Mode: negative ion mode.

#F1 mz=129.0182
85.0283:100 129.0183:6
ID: Precursor loses CO2 to 85.0283. Retention time: 459 s. Energy setting: 30.

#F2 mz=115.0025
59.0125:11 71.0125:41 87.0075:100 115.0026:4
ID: Precursor loses CO to 87.0075, CO2 to 71.0125. Retention time: 458 s. Energy setting: 30.

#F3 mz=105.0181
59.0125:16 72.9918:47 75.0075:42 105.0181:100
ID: Tentative composition C3H5O4-. Retention time: 461 s. Energy setting: 30.
Peak assignments: 59.0125 = C2H3O2- (CH2O2 lost) | 72.9918 = C2HO3- (CH4O lost) | 75.0075 = C2H3O3- (CH2O lost) | 105.0181 = precursor

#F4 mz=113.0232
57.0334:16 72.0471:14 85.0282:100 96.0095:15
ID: Likely formula C5H6O3 ([M-H]-, ion C5H5O3-). The spectrum may be mixed. Retention time: 457 s. Energy setting: 30.
Peak assignments: 57.0334 = C3H5O- (C2O2 lost) | 85.0282 = C4H5O2- (CO lost)

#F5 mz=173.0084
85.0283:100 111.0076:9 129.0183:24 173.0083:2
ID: [M-H]- of C6H6O6, probably Aconitic acid, O=C(O)C=C(CC(=O)O)C(=O)O. Retention time: 460 s. Energy setting: 30.
Peak assignments: 85.0283 = C4H5O2- (C2O4 lost) | 111.0076 = C5H3O3- (CH2O3 lost) | 129.0183 = C5H5O4- (CO2 lost) | 173.0083 = precursor
Structure candidates for C6H6O6 [M-H]-, most likely first: 0.88 Aconitic acid, O=C(O)C=C(CC(=O)O)C(=O)O | 0.12 something else

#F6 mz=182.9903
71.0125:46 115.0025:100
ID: Tentative composition C5H4NaO6-. This ion alone may not settle the call. Retention time: 457 s. Energy setting: 30.
Peak assignments: 71.0125 = C3H3O2- (C2HNaO4 lost) | 115.0025 = C4H3O4- (CHNaO2 lost)

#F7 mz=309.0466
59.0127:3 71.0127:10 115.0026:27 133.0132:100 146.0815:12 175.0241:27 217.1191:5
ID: Tentative composition C10H13O11-. Retention time: 460 s. Energy setting: 30.
Peak assignments: 71.0127 = C3H3O2- | 115.0026 = C4H3O4- (C6H10O7 lost) | 133.0132 = C4H5O5- (C6H8O6 lost) | 175.0241 = C6H7O6- (C4H6O5 lost)

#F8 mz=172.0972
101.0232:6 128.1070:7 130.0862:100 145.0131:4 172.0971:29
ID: Likely formula C8H15NO3 ([M-H]-, ion C8H14NO3-). Retention time: 458 s. Energy setting: 30.
Peak assignments: 101.0232 = C4H5O3- (C4H9N lost) | 128.1070 = C7H14NO- (CO2 lost) | 130.0862 = C6H12NO2- (C2H2O lost) | 172.0971 = precursor
Structure candidates for C8H15NO3 [M-H]-, most likely first: 0.18 N-acetyl-l-leucine, CC(=O)NC(CC(C)C)C(=O)O | 0.08 N-Acetyl-allo-isoleucine, CCC(C)C(NC(C)=O)C(=O)O | 0.06 6-Acetamidohexanoic acid, CC(=O)NCCCCCC(=O)O | 0.68 something else

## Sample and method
Organism or sample type: Arabidopsis thaliana
Mass spectrometer: Thermo Q Exactive HF hybrid Orbitrap
Sample: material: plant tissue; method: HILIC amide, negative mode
Title: Arabidopsis Nit1 knockout metabolomics
Repository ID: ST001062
